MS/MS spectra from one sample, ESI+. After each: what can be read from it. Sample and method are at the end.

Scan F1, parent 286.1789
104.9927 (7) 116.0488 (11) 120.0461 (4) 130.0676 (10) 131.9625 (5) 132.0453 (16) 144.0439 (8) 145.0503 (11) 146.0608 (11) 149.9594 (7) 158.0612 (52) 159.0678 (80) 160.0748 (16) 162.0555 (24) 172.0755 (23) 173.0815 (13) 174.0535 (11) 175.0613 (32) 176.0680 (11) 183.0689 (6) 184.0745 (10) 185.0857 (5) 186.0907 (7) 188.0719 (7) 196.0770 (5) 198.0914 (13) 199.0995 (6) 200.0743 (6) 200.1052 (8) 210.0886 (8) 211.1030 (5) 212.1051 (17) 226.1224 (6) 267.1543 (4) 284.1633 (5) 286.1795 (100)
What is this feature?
Tentatively 1-hydroxy-2-(non-1-en-1-yl)quinolin-4-one, CCCCCCCC=Cc1cc(=O)c2ccccc2n1O (C18H23NO2, [M+H]+). Class: Quinolines and derivatives. It comes off at 343 s.
Structure candidates for C18H23NO2 [M+H]+, most likely first: 1-hydroxy-2-(non-1-en-1-yl)quinolin-4-one, CCCCCCCC=Cc1cc(=O)c2ccccc2n1O, p=0.57; CCCCCC=CCc1c(C)c(O)c2ccccc2[n+]1[O-], p=0.17; not listed, p=0.26
Assigned peaks: 286.1795: precursor; 226.1224: C15H16NO+ loss of C3H8O; 212.1051: C14H14NO+ loss of C4H10O; 200.1052: C13H14NO+ loss of C5H10O; 198.0914: C13H12NO+ loss of C5H12O; 186.0907: C12H12NO+; 184.0745: C12H10NO+; 174.0535: C10H8NO2+; 172.0755: C11H10NO+; 162.0555: C9H8NO2+; 160.0748: C10H10NO+; 146.0608: C9H8NO+; 144.0439: C9H6NO+; 132.0453: C8H6NO+; 116.0488: C8H6N+

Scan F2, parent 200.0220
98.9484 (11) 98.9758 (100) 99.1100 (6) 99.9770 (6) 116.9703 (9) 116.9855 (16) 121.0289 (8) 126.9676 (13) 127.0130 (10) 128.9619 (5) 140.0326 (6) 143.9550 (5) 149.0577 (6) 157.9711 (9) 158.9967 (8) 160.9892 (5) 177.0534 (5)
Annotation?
Reads as inorganic or metal-containing ion. It comes off at 344 s.

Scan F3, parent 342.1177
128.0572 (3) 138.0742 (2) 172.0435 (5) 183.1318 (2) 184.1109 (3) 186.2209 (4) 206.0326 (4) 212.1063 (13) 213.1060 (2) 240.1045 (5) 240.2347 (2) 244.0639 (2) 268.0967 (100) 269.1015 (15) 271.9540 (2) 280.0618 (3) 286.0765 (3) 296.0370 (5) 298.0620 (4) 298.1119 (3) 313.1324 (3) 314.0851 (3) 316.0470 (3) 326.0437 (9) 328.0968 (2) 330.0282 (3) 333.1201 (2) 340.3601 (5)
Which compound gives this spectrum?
Best ion formula, uncertain: C16H16N5O4+. The call may need more than this one scan. It comes off at 339 s.

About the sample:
Species: Pseudomonas aeruginosa
Mass spectrometer: impact
Run details: medium: SCFM3 artificial sputum medium; setting: static 24-well plate, 37 C; strain: PAO1; time: 72 h; porcine gastric mucin % w/v: 0.5
Data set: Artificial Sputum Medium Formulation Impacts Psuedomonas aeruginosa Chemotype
Tags: artificial sputum medium, ASM, Biofilm
